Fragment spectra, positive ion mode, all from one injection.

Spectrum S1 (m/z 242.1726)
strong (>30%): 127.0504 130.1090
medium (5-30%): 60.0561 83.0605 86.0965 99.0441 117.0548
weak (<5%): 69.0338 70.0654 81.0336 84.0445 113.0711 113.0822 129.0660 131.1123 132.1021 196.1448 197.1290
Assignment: By mass alone: 86.0965 C5H12N+. Formula: undetermined. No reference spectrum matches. RT = 30 s

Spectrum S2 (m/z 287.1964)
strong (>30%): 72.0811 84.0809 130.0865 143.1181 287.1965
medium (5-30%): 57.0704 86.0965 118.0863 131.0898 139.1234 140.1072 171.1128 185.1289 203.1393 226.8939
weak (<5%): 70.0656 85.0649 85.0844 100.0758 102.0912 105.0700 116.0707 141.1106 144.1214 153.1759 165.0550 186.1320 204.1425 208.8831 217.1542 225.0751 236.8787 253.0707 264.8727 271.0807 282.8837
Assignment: Ion C14H27N2O4+, likely [M+H]+ of C14H26N2O4; structure open. (p = 0.73). RT = 54 s.
Annotated peaks: m/z 57.0704 C4H9+; m/z 72.0811 C4H10N+; m/z 84.0809 C5H10N+; m/z 85.0649 C5H9O+; m/z 86.0965 C5H12N+; m/z 116.0707 C5H10NO2+; m/z 118.0863 C5H12NO2+; m/z 130.0865 C6H12NO2+; m/z 139.1234 C8H15N2+; m/z 140.1072 C8H14NO+; m/z 143.1181 C7H15N2O+; m/z 171.1128 C8H15N2O2+; m/z 185.1289 C9H17N2O2+; m/z 203.1393 C9H19N2O3+; m/z 287.1965 C14H27N2O4+ (precursor)

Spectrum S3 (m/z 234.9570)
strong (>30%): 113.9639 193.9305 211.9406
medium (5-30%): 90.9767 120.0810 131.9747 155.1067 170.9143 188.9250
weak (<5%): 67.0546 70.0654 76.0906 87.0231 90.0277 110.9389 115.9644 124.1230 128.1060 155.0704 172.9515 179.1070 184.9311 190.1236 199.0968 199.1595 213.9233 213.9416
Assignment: Reads as inorganic or metal-containing ion. (p = 0.80). RT = 90 s

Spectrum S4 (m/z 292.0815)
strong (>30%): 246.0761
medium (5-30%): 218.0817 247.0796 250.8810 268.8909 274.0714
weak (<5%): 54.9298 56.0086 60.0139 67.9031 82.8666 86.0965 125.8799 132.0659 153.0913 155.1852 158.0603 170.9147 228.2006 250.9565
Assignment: Ion C14H14NO6+, likely [M+H]+ of C14H13NO6; structure open. A better scan would help confirm this. (p = 0.89). RT = 114 s.
Annotated peaks: m/z 218.0817 C12H12NO3+; m/z 246.0761 C13H12NO4+; m/z 274.0714 C14H12NO5+

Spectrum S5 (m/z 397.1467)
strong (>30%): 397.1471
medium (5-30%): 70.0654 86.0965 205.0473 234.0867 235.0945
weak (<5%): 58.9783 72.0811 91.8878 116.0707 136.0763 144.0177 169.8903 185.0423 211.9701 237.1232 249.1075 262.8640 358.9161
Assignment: Precursor loses C6H10O5 to 235.0945. By mass alone: 136.0763 C8H10NO+, 116.0707 C5H10NO2+, 86.0965 C5H12N+, 72.0811 C4H10N+, 70.0654 C4H8N+. Possible markers: 136.0763 (tyrosine immonium), 86.0965 (leucine or isoleucine immonium), 70.0654 (proline immonium). Formula: undetermined. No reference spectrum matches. RT = 139 s

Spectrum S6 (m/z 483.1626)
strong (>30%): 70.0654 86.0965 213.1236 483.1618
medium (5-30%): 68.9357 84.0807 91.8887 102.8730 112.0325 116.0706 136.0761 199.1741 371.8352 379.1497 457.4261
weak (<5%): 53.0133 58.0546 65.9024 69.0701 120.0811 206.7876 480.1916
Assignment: By mass alone: 136.0761 C8H10NO+, 116.0706 C5H10NO2+, 86.0965 C5H12N+, 84.0807 C5H10N+, 70.0654 C4H8N+. Possible markers: 86.0965 (leucine or isoleucine immonium), 70.0654 (proline immonium). Formula: undetermined. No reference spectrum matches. RT = 149 s

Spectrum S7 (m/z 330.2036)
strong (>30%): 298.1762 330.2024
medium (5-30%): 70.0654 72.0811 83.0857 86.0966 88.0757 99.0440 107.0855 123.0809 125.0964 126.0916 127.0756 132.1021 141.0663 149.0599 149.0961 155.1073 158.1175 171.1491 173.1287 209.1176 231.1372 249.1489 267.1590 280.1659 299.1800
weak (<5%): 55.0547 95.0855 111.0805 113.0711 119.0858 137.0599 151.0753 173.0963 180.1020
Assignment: Tentative composition C15H28N3O5+. A better scan would help confirm this. (p = 0.81). RT = 159 s.
Annotated peaks: m/z 55.0547 C4H7+; m/z 70.0654 C4H8N+; m/z 72.0811 C4H10N+; m/z 83.0857 C6H11+; m/z 86.0966 C5H12N+; m/z 88.0757 C4H10NO+; m/z 95.0855 C7H11+; m/z 99.0440 C5H7O2+; m/z 107.0855 C8H11+; m/z 111.0805 C7H11O+; m/z 113.0711 C5H9N2O+; m/z 119.0858 C9H11+; m/z 123.0809 C8H11O+; m/z 125.0964 C8H13O+; m/z 126.0916 C7H12NO+; m/z 127.0756 C7H11O2+; m/z 132.1021 C6H14NO2+; m/z 137.0599 C8H9O2+; m/z 141.0663 C6H9N2O2+; m/z 149.0599 C9H9O2+; m/z 149.0961 C10H13O+; m/z 151.0753 C9H11O2+; m/z 155.1073 C9H15O2+; m/z 158.1175 C8H16NO2+; m/z 171.1491 C9H19N2O+; m/z 173.0963 C12H13O+; m/z 173.1287 C8H17N2O2+; m/z 180.1020 C10H14NO2+; m/z 209.1176 C12H17O3+; m/z 280.1659 C14H22N3O3+; m/z 298.1762 C14H24N3O4+; m/z 330.2024 C15H28N3O5+ (precursor)

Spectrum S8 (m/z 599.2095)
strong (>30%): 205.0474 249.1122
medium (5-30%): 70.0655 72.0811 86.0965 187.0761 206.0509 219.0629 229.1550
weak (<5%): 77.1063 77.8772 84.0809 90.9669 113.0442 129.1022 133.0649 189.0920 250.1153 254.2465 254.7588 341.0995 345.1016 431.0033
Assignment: By mass alone: 86.0965 C5H12N+, 72.0811 C4H10N+, 70.0655 C4H8N+. Formula: undetermined. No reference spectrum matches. RT = 167 s
